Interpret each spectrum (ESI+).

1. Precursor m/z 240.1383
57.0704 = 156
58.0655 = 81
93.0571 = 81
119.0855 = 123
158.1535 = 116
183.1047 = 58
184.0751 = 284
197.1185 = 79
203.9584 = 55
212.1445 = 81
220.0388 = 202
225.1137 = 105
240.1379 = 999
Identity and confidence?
Precursor loses CO to 212.1445, C4H8 to 184.0751. Low-mass fragments fit 119.0855 C9H11+, 58.0655 C3H8N+, 57.0704 C4H9+. Retention 12.5 min.

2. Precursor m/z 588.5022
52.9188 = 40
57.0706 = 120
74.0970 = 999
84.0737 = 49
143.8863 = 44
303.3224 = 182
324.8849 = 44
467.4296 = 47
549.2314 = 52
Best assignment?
Formula candidates: C34H70NO4S+ 0.11. Low-mass fragments fit 74.0970 C4H12N+. Retention 12.8 min.

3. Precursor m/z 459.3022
57.0706 = 371 "C4H9+"
74.0970 = 77
95.0497 = 55
147.1166 = 54 "C11H15+"
235.0517 = 992 "C12H12O3P+"
291.1143 = 906 "C16H20O3P+"
303.3409 = 92
347.1281 = 51
347.1770 = 999 "C20H28O3P+"
403.2382 = 58
What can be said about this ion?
Likely formula C28H43O3P ([M+H]+, ion C28H44O3P+). Likely class: Benzene and substituted derivatives. Confidence 0.88. Retention 13.1 min.
Candidates for C28H43O3P [M+H]+, with the chance of each: bis(2,4-ditert-butylphenyl) hydrogen phosphite, CC(C)(C)c1ccc(OP(O)Oc2ccc(C(C)(C)C)cc2C(C)(C)C)c(C(C)(C)C)c1 49% | bis(3,5-ditert-butylphenyl) hydrogen phosphite, CC(C)(C)c1cc(OP(O)Oc2cc(C(C)(C)C)cc(C(C)(C)C)c2)cc(C(C)(C)C)c1 3% | bis(3,4-ditert-butylphenyl) hydrogen phosphite, CC(C)(C)c1ccc(OP(O)Oc2ccc(C(C)(C)C)c(C(C)(C)C)c2)cc1C(C)(C)C 3% | none of these 45%

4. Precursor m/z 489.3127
51.0310 = 45
53.9055 = 50
57.0705 = 284 "C4H9+"
59.0355 = 53
61.9596 = 51
71.0008 = 47
225.8364 = 61
265.0627 = 887 "C13H14O4P+"
266.7499 = 57
321.1248 = 673 "C17H22O4P+"
377.1870 = 999
433.2506 = 114 "C25H38O4P+"
457.8798 = 50
What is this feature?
Likely formula C29H45O4P ([M+H]+, ion C29H46O4P+). Likely class: Organic phosphoric acids and derivatives. Confidence 0.93. Retention 13.1 min.
Candidates for C29H45O4P [M+H]+, with the chance of each: bis(2,4-ditert-butylphenyl) methyl phosphate, COP(=O)(Oc1ccc(C(C)(C)C)cc1C(C)(C)C)Oc1ccc(C(C)(C)C)cc1C(C)(C)C 30% | Cc1cc(C(C)(C)C)c(OP(=O)(O)Oc2ccc(C(C)(C)C)cc2C(C)(C)C)c(C(C)(C)C)c1 (in silico) 8% | none of these 62%

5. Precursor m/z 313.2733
55.0549 = 72 "C4H7+"
57.0342 = 320 "C3H5O+"
57.0705 = 999 "C4H9+"
67.0548 = 139 "C5H7+"
69.0705 = 145 "C5H9+"
71.0861 = 708 "C5H11+"
81.0704 = 227 "C6H9+"
83.0860 = 196 "C6H11+"
85.1016 = 398 "C6H13+"
89.0601 = 57
95.0859 = 344 "C7H11+"
97.1016 = 97 "C7H13+"
103.0756 = 47 "C5H11O2+"
109.1014 = 145 "C8H13+"
123.1169 = 56 "C9H15+"
218.7730 = 50
257.2475 = 76 "C16H33O2+"
313.2733 = 516 "C19H37O3+ precursor"
Best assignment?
Probably MG 16:0, C19H38O4, as [M+H-H2O]+. Confidence 0.84. Retention 13.3 min.

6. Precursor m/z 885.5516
303.3420 = 71
459.2174 = 59
460.2228 = 105 "C27H30N3O4+"
461.2297 = 72
519.2386 = 60 "C32H31N4O3+"
533.2543 = 999 "C33H33N4O3+"
561.2454 = 56
592.2674 = 313 "C35H36N4O5+•"
593.2740 = 756
867.5323 = 120
What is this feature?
Likely formula C55H72N4O6 ([M+H]+, ion C55H73N4O6+). Likely class: Tetrapyrroles and derivatives. Confidence 0.74. Retention 13.3 min.

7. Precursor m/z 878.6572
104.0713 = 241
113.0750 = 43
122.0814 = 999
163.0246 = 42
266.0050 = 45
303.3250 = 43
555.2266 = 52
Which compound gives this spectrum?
Low-mass fragments fit 122.0814 C4H12NO3+, 104.0713 C4H10NO2+. Retention 13.5 min.

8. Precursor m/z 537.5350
281.2951 = 178 "C18H37N2+"
282.2787 = 999 "C18H36NO+"
299.3052 = 126
Identity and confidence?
[M+H]+ of C34H68N2O2; probably N-[2-(hexadecanoylamino)ethyl]hexadecanamide, CCCCCCCCCCCCCCCC(=O)NCCNC(=O)CCCCCCCCCCCCCCC or a near isomer. Likely class: Fatty Acyls. Confidence 0.72. Retention 13.6 min.
Candidates for C34H68N2O2 [M+H]+, with the chance of each: N-[2-(hexadecanoylamino)ethyl]hexadecanamide, CCCCCCCCCCCCCCCC(=O)NCCNC(=O)CCCCCCCCCCCCCCC 72% | 2-hexyl-N-[2-(2-hexyldecanoylamino)ethyl]decanamide, CCCCCCCCC(CCCCCC)C(=O)NCCNC(=O)C(CCCCCC)CCCCCCCC 4% | none of these 24%

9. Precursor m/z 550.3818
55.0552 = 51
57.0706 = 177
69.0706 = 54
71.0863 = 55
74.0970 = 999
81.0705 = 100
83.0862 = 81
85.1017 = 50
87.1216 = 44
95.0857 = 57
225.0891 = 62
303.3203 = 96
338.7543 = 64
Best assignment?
Low-mass fragments fit 95.0857 C7H11+, 85.1017 C6H13+, 81.0705 C6H9+, 74.0970 C4H12N+. Retention 13.7 min.

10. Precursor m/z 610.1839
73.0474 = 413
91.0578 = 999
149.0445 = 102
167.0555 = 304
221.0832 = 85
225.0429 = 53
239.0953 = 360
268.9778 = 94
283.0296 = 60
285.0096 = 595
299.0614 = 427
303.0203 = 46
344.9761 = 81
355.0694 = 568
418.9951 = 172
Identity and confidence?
Reads as siloxane background ion. Confidence 0.95. Retention 14.5 min.

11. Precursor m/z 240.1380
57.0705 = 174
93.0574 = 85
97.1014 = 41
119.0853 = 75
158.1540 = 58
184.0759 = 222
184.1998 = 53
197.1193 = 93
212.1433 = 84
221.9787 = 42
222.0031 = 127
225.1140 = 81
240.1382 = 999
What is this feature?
Precursor loses CO to 212.1433, C4H8 to 184.0759. Low-mass fragments fit 158.1540 C9H20NO+, 119.0853 C9H11+, 97.1014 C7H13+. Retention 14.6 min.

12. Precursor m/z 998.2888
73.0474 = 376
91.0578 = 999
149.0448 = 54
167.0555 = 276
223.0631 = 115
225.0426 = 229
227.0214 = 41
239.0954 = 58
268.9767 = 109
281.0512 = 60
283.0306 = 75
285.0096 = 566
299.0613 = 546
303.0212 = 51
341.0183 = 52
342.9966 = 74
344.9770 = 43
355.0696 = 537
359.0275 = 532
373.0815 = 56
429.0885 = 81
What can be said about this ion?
Reads as siloxane background ion. Confidence 0.95. Retention 14.6 min.

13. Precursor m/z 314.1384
221.8622 = 110
268.0967 = 999 "C16H14NO3+"
286.1075 = 367 "C16H16NO4+"
Identity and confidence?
Tentatively Coumarin 314, CCOC(=O)c1cc2cc3c4c(c2oc1=O)CCCN4CCC3 (C18H19NO4, [M+H]+). Likely class: Coumarins and derivatives. Confidence 0.66. Retention 14.7 min.
Candidates for C18H19NO4 [M+H]+, with the chance of each: Coumarin 314, CCOC(=O)c1cc2cc3c4c(c2oc1=O)CCCN4CCC3 66% | CCOC(=O)c1c(-c2ccccc2)c(C(C)=O)c(=O)n(C)c1C 6% | none of these 28%

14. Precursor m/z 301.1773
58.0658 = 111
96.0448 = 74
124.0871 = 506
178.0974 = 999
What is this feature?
Formula candidates: C15H21N6O+ 0.29. Low-mass fragments fit 124.0871 C6H10N3+, 96.0448 C5H6NO+. Retention 14.8 min.

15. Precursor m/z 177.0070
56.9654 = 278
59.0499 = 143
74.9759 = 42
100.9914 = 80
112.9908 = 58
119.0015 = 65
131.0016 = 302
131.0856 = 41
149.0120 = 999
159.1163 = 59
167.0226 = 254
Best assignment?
Likely calcium adduct ion: CaC4H9O5+. Confidence 0.97. Retention 15.0 min.

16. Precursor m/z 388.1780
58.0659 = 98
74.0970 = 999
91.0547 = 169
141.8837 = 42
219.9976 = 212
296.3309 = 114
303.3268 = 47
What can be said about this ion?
Formula candidates: C18H30NO6S+ 0.22. Low-mass fragments fit 91.0547 C7H7+, 74.0970 C4H12N+. Possible markers: 91.0547 (benzyl or tropylium). Retention 15.3 min.

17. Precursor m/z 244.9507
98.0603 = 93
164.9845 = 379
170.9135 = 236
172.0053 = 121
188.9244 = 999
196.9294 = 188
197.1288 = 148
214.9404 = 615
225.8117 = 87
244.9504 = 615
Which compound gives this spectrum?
Reads as inorganic or metal-containing ion. Confidence 0.80. Retention 15.8 min.

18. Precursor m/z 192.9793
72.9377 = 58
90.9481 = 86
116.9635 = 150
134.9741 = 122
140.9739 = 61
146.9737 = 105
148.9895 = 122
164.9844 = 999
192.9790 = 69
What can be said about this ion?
Reads as inorganic or metal-containing ion. Confidence 0.80. Retention 15.9 min.

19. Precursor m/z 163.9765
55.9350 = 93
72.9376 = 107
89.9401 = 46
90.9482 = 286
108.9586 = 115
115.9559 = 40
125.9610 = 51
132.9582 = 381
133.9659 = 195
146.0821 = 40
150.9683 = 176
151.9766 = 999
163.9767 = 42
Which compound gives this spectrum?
Reads as inorganic or metal-containing ion. Confidence 0.80. Retention 15.9 min.

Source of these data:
Instrument: Q Exactive HF
Preparation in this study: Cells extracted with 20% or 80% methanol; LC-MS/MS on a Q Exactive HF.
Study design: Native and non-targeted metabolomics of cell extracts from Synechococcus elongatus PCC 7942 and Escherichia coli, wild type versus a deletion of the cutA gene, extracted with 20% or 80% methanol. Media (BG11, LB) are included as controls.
Sample: run type: pooled QC
Study: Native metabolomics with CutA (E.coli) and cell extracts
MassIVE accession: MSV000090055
